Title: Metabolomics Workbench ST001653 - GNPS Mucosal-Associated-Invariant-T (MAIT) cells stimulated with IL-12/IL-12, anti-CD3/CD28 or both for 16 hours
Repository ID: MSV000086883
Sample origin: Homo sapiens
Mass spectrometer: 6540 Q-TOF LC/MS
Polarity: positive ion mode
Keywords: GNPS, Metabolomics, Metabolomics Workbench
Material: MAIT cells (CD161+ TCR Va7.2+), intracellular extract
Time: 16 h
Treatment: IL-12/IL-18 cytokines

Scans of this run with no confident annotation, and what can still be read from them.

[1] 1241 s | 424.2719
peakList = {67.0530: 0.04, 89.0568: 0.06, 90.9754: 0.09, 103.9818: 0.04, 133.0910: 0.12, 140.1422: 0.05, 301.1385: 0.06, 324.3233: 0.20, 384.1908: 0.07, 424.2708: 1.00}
Formula: undetermined. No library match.

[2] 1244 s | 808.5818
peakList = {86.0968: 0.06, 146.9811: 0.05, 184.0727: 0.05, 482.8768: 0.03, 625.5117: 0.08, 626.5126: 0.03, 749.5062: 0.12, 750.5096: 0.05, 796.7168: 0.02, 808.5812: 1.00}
Likely the lipid PC 36:2 (C44H84NO8P, [M+Na]+).
Peak assignments: m/z 808.5812 precursor | m/z 749.5062 C41H75NaO8P+ (loss of C3H9N) | m/z 146.9811 C2H5NaO4P+ | m/z 86.0968 C5H12N+

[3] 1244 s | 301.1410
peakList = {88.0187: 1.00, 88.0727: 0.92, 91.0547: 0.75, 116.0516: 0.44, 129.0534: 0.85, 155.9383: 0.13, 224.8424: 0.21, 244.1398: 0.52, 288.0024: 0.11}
Ion formula probably C16H22NaO4+. A better scan would help confirm this.

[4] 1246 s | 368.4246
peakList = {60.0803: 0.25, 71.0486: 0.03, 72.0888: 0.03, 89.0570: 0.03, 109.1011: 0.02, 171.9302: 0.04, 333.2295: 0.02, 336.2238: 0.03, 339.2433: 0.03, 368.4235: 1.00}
Ion formula probably C25H54N+.
Chance of each structure for C25H54N [M]+: docosyl(trimethyl)azanium, CCCCCCCCCCCCCCCCCCCCCC[N+](C)(C)C 0.17 | docosan-6-yl(trimethyl)azanium, CCCCCCCCCCCCCCCCC(CCCCC)[N+](C)(C)C 0.04 | docosan-5-yl(trimethyl)azanium, CCCCCCCCCCCCCCCCCC(CCCC)[N+](C)(C)C 0.03 | other 0.76
Peak assignments: m/z 368.4235 precursor | m/z 60.0803 C3H10N+

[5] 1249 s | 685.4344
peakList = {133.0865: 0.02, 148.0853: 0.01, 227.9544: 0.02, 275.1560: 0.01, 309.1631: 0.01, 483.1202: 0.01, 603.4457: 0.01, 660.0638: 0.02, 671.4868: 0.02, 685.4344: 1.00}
Ion formula probably C42H63NaO4P+. Another ion of the same compound would help confirm this.

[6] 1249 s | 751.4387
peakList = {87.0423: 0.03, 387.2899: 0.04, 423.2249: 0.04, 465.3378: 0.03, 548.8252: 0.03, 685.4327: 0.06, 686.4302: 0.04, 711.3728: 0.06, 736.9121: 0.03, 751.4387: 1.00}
Ion formula probably C42H64NaO10+. A better scan would help confirm this.

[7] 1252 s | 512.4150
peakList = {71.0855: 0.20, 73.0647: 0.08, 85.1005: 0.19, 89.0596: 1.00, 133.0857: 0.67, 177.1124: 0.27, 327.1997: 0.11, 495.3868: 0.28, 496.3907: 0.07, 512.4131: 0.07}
[M+NH4]+ of C26H54O8; a weak lead is Dodecylheptaglycol, CCCCCCCCCCCCOCCOCCOCCOCCOCCOCCOCCO or something close to it.
Chance of each structure for C26H54O8 [M+NH4]+: Dodecylheptaglycol, CCCCCCCCCCCCOCCOCCOCCOCCOCCOCCOCCO 0.64 | other 0.36
Peak assignments: m/z 512.4131 precursor | m/z 495.3868 C26H55O8+ (loss of NH3) | m/z 327.1997 C14H31O8+ | m/z 177.1124 C8H17O4+ | m/z 133.0857 C6H13O3+ | m/z 89.0596 C4H9O2+ | m/z 85.1005 C6H13+ | m/z 73.0647 C4H9O+ | m/z 71.0855 C5H11+

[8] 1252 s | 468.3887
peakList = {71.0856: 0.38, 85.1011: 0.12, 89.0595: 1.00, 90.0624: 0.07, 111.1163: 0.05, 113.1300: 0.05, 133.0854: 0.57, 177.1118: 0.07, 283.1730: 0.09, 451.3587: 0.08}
[M+NH4]+ of C24H50O7; a weak lead is Hexaethylene glycol monododecyl ether, CCCCCCCCCCCCOCCOCCOCCOCCOCCOCCO or something close to it.
Chance of each structure for C24H50O7 [M+NH4]+: Hexaethylene glycol monododecyl ether, CCCCCCCCCCCCOCCOCCOCCOCCOCCOCCO 0.53 | other 0.47
Peak assignments: m/z 111.1163 C8H15+ | m/z 85.1011 C6H13+ | m/z 71.0856 C5H11+

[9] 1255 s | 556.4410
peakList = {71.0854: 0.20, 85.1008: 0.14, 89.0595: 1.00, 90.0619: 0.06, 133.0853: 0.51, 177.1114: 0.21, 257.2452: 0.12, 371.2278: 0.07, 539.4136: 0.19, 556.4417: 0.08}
[M+NH4]+ of C28H58O9; a weak lead is Octaethylene glycol monododecyl ether, CCCCCCCCCCCCOCCOCCOCCOCCOCCOCCOCCOCCO or something close to it.
Chance of each structure for C28H58O9 [M+NH4]+: Octaethylene glycol monododecyl ether, CCCCCCCCCCCCOCCOCCOCCOCCOCCOCCOCCOCCO 0.56 | other 0.44
Peak assignments: m/z 556.4417 precursor | m/z 539.4136 C28H59O9+ (loss of NH3) | m/z 371.2278 C16H35O9+ | m/z 177.1114 C8H17O4+ | m/z 133.0853 C6H13O3+ | m/z 89.0595 C4H9O2+ | m/z 85.1008 C6H13+ | m/z 71.0854 C5H11+

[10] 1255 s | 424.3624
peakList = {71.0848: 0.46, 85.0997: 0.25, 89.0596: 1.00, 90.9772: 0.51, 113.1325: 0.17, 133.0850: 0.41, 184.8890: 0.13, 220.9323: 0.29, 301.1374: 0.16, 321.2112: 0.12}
C22H50NO6+; most likely C22H46O6 as [M+NH4]+. No structure assigned.
Chance of each structure for C22H46O6 [M+NH4]+: Laureth-5, CCCCCCCCCCCCOCCOCCOCCOCCOCCO 0.30 | CCCCCCCC(C)CCCOCCOCCOCCOCCOCCO 0.04 | CCCCCCCC(CCCC)OCCOCCOCCOCCOCCO 0.04 | CCCC(C)CCCCCCCOCCOCCOCCOCCOCCO 0.03 | CCCCCCC(C)CCCCOCCOCCOCCOCCOCCO 0.03 | other 0.56
Peak assignments: m/z 113.1325 C8H17+ | m/z 71.0848 C5H11+

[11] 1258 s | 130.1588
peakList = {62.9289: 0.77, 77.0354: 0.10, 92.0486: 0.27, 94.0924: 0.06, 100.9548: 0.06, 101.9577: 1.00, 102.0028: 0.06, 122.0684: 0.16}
The ion is C8H20N+. Some main peaks are unassigned, so the spectrum may be mixed.

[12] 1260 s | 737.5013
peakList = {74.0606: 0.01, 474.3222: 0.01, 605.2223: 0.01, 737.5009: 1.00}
Ion formula probably C36H74NaO13+. A better scan would help confirm this.

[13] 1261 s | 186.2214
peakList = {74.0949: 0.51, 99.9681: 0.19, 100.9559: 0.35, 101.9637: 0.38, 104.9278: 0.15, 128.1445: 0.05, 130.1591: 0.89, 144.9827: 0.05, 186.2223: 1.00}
The ion is C12H28N+. A better scan would help confirm this.

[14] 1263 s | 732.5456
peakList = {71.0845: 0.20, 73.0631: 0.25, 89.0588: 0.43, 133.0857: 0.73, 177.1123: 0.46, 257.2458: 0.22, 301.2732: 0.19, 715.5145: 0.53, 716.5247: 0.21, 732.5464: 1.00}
C36H78NO13+; most likely C36H74O13 as [M+NH4]+. No structure assigned.
Chance of each structure for C36H74O13 [M+NH4]+: CCCCCCCCCCCCOCCOCCOCCOCCOCCOCCOCCOCCOCCOCCOCCOCCO 0.44 | CCCCCCCOCCOCCOCCOCCOCCOCCOCCOCCOCCOCCOCCOCCOCCCCC 0.04 | CCCCCCOCCOCCOCCOCCOCCOCCOCCOCCOCCOCCOCCOCCOCCCCCC 0.04 | other 0.48
Peak assignments: m/z 732.5464 precursor | m/z 301.2732 C18H37O3+ | m/z 257.2458 C16H33O2+ | m/z 177.1123 C8H17O4+ | m/z 133.0857 C6H13O3+ | m/z 89.0588 C4H9O2+ | m/z 71.0845 C5H11+

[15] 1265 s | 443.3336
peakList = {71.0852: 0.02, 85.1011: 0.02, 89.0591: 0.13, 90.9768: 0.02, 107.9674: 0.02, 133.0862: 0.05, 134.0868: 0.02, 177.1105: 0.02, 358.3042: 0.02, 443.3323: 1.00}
Ion formula probably C23H48NaO6+.
Chance of each structure for C23H48O6 [M+Na]+: 2-[2-[2-[2-(2-tridecoxyethoxy)ethoxy]ethoxy]ethoxy]ethanol, CCCCCCCCCCCCCOCCOCCOCCOCCOCCO 0.17 | other 0.83
Peak assignments: m/z 443.3323 precursor | m/z 85.1011 C6H13+ | m/z 71.0852 C5H11+
